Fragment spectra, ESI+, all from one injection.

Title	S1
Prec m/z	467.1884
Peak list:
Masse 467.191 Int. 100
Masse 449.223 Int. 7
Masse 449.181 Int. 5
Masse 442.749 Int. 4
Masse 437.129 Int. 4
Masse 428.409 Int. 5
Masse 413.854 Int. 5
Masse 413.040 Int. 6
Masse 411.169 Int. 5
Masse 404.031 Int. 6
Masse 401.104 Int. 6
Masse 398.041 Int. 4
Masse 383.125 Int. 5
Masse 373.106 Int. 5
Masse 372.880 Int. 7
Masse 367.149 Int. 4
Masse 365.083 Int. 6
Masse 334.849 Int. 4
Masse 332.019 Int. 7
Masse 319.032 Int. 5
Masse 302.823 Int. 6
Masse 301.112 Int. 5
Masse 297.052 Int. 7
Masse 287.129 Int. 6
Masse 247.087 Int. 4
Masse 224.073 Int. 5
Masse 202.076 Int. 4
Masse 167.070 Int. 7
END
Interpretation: Neutral losses: H2O to 449.181, C6H12O6 to 287.129. No confident formula. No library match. Retention time: 126 s.

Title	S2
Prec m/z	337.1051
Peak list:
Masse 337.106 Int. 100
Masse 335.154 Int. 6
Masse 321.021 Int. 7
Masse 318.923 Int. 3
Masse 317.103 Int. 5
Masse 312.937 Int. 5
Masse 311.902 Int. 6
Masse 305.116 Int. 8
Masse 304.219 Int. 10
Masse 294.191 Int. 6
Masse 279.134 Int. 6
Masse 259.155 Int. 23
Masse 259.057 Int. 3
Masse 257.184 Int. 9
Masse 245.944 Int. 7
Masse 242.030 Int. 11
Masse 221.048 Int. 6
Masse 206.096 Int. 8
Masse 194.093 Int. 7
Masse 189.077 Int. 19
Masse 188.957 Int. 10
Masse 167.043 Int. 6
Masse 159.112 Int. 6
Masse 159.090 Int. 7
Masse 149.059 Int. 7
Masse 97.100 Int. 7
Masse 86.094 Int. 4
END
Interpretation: Neutral losses: C6H6 to 259.057. Low-mass fragments fit 97.100 C7H13+. Tentative formulas, best first: C16H21N2O2S2+ (62% of fragment height). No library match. Retention time: 136 s.

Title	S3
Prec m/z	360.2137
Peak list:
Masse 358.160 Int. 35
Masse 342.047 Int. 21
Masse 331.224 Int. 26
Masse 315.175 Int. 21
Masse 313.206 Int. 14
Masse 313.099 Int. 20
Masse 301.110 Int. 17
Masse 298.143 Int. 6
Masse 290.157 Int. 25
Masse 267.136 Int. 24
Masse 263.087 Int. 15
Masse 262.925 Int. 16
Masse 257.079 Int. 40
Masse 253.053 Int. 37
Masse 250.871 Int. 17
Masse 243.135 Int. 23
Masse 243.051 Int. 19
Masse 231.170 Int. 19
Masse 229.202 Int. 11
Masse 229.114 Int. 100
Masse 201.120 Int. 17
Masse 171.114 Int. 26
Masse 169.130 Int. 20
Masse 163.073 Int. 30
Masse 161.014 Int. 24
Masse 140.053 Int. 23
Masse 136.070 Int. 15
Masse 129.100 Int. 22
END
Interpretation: Ion formula probably C16H30N3O6+. This spectrum alone may not be enough to confirm it. Some main peaks are unassigned, so the spectrum may be mixed. Retention time: 146 s.

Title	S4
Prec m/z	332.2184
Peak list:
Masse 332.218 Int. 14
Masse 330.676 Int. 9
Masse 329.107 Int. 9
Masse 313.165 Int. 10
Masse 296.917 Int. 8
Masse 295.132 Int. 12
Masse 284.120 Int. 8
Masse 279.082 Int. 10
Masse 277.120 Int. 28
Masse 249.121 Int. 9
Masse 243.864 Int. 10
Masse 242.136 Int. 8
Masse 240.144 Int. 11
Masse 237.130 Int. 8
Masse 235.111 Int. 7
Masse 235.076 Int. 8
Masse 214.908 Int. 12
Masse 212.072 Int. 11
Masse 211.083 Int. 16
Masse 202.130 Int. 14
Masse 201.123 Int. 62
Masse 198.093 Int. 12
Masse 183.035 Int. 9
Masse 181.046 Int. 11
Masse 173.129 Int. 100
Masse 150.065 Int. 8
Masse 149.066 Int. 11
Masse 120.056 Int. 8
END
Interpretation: Ion formula probably C15H30N3O5+. Confidence 0.58. Retention time: 161 s.
Structure candidates for C15H29N3O5 [M+H]+, most likely first: Thr-Val-Leu, CC(C)CC(NC(=O)C(NC(=O)C(N)C(C)O)C(C)C)C(=O)O, p=0.14; Ser-Leu-Leu, CC(C)CC(NC(=O)C(CC(C)C)NC(=O)C(N)CO)C(=O)O, p=0.09; Ser-Ile-Ile, CCC(C)C(NC(=O)C(NC(=O)C(N)CO)C(C)CC)C(=O)O, p=0.08; Ser-Leu-Ile, CCC(C)C(NC(=O)C(CC(C)C)NC(=O)C(N)CO)C(=O)O, p=0.07; Ser-Ile-Leu, CCC(C)C(NC(=O)C(N)CO)C(=O)NC(CC(C)C)C(=O)O, p=0.06; other, p=0.56
Fragment ions: m/z 120.056 C6H6N3+; m/z 150.065 C7H8N3O+ (loss of C8H22O4); m/z 173.129 C8H17N2O2+ (loss of C7H13NO3); m/z 201.123 C9H17N2O3+ (loss of C6H13NO2); m/z 332.218 C15H30N3O5+ (precursor)

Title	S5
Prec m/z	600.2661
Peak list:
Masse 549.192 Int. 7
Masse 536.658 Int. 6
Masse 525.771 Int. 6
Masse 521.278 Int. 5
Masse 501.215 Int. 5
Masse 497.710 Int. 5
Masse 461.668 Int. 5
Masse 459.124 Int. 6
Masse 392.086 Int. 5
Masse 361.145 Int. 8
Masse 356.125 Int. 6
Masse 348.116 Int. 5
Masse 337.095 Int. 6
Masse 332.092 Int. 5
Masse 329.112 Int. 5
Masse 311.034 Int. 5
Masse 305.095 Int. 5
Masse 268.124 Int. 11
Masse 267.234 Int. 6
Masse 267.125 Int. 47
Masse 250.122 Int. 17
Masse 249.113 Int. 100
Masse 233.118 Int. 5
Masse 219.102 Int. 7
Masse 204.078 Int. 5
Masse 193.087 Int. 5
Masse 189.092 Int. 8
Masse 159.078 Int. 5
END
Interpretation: [M+NH4]+ of C28H38O13; probably Lyoniresinol 9'-glucoside, COc1cc(C2c3c(cc(OC)c(O)c3OC)CC(CO)C2COC2OC(CO)C(O)C(O)C2O)cc(OC)c1O or a near isomer. Class: Lignan glycosides. Confidence 0.90. Retention time: 164 s.
Structure candidates for C28H38O13 [M+NH4]+, most likely first: Lyoniresinol 9'-glucoside, COc1cc(C2c3c(cc(OC)c(O)c3OC)CC(CO)C2COC2OC(CO)C(O)C(O)C2O)cc(OC)c1O, p=0.34; COc1cc(C2c3c(cc(OC)c(OC)c3O)CC(COC3OC(CO)C(O)C(O)C3O)C2CO)cc(O)c1OC, p=0.14; Lyoniresinol 9-glucoside, COc1cc(C2c3c(cc(OC)c(O)c3OC)CC(COC3OC(CO)C(O)C(O)C3O)C2CO)cc(OC)c1O, p=0.07; COc1cc(C2c3c(cc(OC)c(OC)c3O)CC(CO)C2COC2OC(CO)C(O)C(O)C2O)cc(OC)c1O, p=0.05; COc1cc(C2c3cc(OC)c(OC)c(O)c3CC(CO)C2CO)cc(OC)c1OC1OC(CO)C(O)C(O)C1O, p=0.05; other, p=0.35
Fragment ions: m/z 189.092 C12H13O2+; m/z 193.087 C11H13O3+; m/z 219.102 C13H15O3+; m/z 233.118 C14H17O3+; m/z 249.113 C14H17O4+; m/z 250.122 C17H16NO+; m/z 267.125 C14H19O5+; m/z 267.234 C17H31O2+; m/z 305.095 C23H13O+; m/z 348.116 C10H22NO12+; m/z 392.086 C14H18NO12+; m/z 501.215 C27H33O9+ (loss of CH9NO4)

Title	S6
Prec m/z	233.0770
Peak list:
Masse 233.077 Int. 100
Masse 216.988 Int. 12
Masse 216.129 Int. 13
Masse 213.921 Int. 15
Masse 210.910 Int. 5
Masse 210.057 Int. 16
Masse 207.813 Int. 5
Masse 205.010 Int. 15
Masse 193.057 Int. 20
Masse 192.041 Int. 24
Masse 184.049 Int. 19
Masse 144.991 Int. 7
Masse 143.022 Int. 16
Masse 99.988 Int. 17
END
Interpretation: Ion formula probably C11H14NaO4+. This ion alone may not settle the call. Retention time: 184 s.

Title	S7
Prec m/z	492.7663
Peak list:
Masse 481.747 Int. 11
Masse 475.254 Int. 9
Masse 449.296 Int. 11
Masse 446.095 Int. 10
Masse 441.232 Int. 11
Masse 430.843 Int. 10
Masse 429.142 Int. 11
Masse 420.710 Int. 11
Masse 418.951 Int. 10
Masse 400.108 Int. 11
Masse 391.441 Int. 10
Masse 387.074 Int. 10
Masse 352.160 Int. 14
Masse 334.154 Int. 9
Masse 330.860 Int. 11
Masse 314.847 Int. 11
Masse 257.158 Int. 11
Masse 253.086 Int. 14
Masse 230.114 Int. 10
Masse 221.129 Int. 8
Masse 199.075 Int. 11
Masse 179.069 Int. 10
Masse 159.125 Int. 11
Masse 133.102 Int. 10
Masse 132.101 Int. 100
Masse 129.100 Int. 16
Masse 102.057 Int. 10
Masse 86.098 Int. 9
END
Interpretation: Low-mass fragments fit 102.057 C4H8NO2+, 86.098 C5H12N+. No confident formula. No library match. Retention time: 215 s.

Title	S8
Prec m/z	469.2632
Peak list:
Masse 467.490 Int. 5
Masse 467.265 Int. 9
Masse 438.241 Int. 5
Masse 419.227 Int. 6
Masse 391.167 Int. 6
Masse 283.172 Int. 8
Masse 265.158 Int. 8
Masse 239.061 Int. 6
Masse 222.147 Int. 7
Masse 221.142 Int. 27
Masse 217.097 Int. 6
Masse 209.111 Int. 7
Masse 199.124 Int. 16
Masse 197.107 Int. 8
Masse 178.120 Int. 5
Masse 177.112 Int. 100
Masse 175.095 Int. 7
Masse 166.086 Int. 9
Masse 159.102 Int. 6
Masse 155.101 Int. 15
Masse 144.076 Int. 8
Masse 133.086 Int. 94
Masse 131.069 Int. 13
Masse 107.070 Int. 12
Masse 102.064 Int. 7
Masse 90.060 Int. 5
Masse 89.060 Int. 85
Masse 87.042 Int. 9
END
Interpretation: Low-mass fragments fit 107.070 C4H11O3+, 102.064 C3H8N3O+, 89.060 C4H9O2+, 87.042 C4H7O2+. No confident formula. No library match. Retention time: 224 s.

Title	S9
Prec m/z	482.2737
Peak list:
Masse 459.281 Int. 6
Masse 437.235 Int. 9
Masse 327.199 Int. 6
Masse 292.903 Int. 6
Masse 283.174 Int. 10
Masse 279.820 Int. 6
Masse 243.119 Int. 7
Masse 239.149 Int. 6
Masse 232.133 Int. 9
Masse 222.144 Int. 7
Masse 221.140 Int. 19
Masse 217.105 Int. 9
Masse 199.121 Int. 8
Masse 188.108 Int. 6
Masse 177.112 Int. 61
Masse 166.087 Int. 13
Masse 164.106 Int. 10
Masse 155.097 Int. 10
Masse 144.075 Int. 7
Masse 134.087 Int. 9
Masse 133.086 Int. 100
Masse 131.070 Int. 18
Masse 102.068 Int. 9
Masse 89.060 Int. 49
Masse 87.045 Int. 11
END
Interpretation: Low-mass fragments fit 144.075 C5H10N3O2+, 89.060 C4H9O2+, 87.045 C4H7O2+. No confident formula. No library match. Retention time: 225 s.

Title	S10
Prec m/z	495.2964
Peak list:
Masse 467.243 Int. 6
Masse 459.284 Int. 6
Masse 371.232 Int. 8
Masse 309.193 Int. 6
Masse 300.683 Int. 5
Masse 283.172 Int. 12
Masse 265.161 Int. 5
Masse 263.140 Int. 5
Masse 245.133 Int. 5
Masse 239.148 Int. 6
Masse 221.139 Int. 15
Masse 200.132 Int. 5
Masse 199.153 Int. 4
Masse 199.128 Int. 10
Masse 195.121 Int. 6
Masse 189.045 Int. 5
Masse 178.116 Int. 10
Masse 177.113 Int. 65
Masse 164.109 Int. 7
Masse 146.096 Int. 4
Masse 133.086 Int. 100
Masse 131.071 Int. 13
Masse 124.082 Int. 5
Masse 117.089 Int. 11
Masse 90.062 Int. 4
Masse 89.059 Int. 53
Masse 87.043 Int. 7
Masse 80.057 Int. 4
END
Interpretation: Low-mass fragments fit 89.059 C4H9O2+, 87.043 C4H7O2+. No confident formula. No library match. Retention time: 227 s.

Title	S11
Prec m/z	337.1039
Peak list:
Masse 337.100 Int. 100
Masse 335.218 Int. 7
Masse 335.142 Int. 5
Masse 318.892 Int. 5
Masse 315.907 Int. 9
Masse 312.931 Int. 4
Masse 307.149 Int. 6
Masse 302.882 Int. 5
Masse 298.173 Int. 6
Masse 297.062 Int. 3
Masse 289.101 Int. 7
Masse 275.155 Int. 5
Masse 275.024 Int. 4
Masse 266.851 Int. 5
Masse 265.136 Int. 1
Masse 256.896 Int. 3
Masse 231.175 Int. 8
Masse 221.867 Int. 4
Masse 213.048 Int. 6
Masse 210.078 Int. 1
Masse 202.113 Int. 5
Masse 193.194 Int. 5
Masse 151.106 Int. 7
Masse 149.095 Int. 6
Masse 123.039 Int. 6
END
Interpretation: Neutral losses: CH4S to 289.101. Low-mass fragments fit 151.106 C5H15N2O3+. No confident formula. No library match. Retention time: 264 s.

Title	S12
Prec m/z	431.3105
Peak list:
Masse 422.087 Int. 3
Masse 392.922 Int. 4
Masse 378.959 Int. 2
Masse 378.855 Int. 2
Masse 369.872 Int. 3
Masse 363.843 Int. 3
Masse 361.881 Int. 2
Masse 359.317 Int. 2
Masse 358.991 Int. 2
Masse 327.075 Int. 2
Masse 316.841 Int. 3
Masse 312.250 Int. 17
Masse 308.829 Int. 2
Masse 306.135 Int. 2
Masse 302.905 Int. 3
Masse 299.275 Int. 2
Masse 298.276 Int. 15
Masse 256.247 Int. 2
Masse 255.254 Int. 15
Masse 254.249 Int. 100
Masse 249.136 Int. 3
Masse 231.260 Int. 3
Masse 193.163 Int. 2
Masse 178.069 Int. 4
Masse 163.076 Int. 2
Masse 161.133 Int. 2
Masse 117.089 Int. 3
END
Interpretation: Tentative formulas, best first: C22H43N2O6+ (58% of fragment height). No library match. Retention time: 305 s.

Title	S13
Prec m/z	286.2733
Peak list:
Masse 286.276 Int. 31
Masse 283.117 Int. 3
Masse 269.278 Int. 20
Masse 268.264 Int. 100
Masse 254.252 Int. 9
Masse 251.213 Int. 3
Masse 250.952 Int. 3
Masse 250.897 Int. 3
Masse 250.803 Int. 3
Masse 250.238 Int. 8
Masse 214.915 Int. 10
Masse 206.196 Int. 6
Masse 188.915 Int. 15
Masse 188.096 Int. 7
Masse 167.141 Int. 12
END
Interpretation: Ion formula probably C17H36NO2+. Confidence 0.81. Retention time: 318 s.
Fragment ions: m/z 268.264 C17H34NO+ (loss of H2O); m/z 286.276 C17H36NO2+ (precursor)

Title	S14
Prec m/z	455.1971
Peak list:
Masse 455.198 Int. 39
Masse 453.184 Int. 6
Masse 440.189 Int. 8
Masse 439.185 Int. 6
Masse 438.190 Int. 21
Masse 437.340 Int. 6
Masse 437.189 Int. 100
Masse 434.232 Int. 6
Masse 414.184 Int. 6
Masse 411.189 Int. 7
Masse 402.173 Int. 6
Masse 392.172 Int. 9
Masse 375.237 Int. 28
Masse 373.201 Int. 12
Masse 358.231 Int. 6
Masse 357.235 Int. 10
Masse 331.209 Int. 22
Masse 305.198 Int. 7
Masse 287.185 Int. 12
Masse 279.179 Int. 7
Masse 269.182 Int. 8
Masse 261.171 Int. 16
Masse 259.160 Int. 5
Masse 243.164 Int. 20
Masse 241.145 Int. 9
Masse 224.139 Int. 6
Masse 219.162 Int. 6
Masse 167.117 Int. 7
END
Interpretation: Neutral losses: H2O to 437.189. Tentative formulas, best first: C18H36N2O7PS+ (90% of fragment height). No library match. Retention time: 359 s.

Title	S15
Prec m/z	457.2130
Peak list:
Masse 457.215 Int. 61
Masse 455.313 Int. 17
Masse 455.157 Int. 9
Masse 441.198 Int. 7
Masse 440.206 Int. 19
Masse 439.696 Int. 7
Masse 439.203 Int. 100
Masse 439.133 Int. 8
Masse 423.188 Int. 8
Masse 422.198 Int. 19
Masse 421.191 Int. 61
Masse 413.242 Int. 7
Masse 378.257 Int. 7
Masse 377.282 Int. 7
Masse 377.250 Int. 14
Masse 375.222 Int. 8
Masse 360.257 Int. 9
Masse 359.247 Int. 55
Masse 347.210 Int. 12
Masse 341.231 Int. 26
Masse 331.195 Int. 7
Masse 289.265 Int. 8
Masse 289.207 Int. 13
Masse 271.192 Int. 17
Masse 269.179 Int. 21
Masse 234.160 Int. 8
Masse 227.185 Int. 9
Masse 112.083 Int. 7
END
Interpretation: Neutral losses: H2O to 439.203, 2 H2O to 421.191. No confident formula. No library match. Retention time: 406 s.

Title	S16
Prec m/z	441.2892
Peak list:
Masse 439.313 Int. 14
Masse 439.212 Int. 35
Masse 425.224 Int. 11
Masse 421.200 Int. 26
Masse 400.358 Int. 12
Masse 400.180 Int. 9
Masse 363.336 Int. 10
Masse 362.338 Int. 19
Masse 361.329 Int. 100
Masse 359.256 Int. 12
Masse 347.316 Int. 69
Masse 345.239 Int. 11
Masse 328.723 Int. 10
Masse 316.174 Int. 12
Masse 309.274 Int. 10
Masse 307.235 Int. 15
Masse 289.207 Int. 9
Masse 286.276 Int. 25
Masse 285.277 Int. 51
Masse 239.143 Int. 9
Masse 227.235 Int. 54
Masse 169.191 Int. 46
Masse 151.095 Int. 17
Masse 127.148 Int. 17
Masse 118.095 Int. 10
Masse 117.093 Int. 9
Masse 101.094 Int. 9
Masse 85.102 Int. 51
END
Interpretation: Ion formula probably C21H45O7S+. Confidence 0.58. Retention time: 410 s.
Structure candidates for C21H44O7S [M+H]+, most likely first: 2-[2-(2-pentadecoxyethoxy)ethoxy]ethyl hydrogen sulfate, CCCCCCCCCCCCCCCOCCOCCOCCOS(=O)(=O)O, p=0.20; CCCCCCCCCCCCOCC(C)OCC(C)OCC(C)OS(=O)(=O)O, p=0.19; other, p=0.61
Fragment ions: m/z 85.102 C6H13+; m/z 101.094 C6H13O+; m/z 117.093 C6H13O2+; m/z 127.148 C9H19+; m/z 151.095 C6H15O4+; m/z 227.235 C15H31O+; m/z 285.277 C18H37O2+ (loss of C3H8O5S); m/z 347.316 C20H43O4+ (loss of CH2O3S); m/z 361.329 C21H45O4+ (loss of SO3)

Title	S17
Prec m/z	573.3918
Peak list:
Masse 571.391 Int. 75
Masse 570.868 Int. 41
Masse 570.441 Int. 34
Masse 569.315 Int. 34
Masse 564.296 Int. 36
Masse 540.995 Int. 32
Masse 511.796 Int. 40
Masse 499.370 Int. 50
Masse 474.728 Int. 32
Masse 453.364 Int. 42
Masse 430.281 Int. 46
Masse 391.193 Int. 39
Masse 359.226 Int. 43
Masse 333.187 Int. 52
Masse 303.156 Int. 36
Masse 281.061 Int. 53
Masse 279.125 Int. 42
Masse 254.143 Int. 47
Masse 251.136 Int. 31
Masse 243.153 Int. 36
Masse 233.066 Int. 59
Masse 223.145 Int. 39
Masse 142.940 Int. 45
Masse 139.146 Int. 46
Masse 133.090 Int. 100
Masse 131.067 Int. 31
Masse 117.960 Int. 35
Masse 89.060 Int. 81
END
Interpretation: Low-mass fragments fit 139.146 C10H19+, 89.060 C4H9O2+. No confident formula. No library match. Retention time: 461 s.

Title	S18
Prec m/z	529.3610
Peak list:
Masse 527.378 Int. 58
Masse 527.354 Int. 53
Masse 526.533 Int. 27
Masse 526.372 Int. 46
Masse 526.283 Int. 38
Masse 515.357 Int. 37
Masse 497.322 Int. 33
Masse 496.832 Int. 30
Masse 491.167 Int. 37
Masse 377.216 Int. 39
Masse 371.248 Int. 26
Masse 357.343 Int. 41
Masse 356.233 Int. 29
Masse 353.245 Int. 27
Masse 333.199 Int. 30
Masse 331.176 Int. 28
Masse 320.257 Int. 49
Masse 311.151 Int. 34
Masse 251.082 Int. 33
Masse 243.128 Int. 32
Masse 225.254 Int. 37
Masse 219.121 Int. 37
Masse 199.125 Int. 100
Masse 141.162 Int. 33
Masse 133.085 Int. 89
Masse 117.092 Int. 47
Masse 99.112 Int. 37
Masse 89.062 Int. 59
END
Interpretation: Low-mass fragments fit 141.162 C10H21+, 89.062 C4H9O2+. No confident formula. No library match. Retention time: 464 s.

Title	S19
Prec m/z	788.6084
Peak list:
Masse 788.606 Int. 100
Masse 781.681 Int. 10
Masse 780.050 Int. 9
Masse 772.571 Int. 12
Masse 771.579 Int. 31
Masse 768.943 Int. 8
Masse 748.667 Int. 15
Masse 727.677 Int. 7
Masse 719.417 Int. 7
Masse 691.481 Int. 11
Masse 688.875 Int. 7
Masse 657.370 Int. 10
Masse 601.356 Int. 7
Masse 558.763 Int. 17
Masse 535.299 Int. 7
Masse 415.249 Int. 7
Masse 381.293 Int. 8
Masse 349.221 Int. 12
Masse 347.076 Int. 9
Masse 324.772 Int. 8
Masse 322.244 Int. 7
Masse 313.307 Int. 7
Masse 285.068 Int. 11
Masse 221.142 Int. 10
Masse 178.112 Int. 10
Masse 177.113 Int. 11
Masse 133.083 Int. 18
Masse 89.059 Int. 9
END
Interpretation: Neutral losses: NH3 to 771.579. Low-mass fragments fit 89.059 C4H9O2+. No confident formula. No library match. Retention time: 472 s.

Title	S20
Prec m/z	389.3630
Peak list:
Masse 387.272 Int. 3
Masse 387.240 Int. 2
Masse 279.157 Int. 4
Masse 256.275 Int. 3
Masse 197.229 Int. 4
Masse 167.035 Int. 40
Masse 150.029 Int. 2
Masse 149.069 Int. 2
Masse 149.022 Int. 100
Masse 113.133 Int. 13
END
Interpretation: Ion formula probably C23H49O4+. Retention time: 501 s.

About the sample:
Species: Homo sapiens
Acquired on: maXis
Preparation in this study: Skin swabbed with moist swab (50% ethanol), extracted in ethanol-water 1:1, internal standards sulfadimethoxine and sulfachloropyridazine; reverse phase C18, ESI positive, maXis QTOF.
This injection: clinical group: healthy; extract: ethanol-water 1:1; material: facial skin swab; method: C18 reverse phase, ESI positive, maXis
Data set: Shiseido skin samples
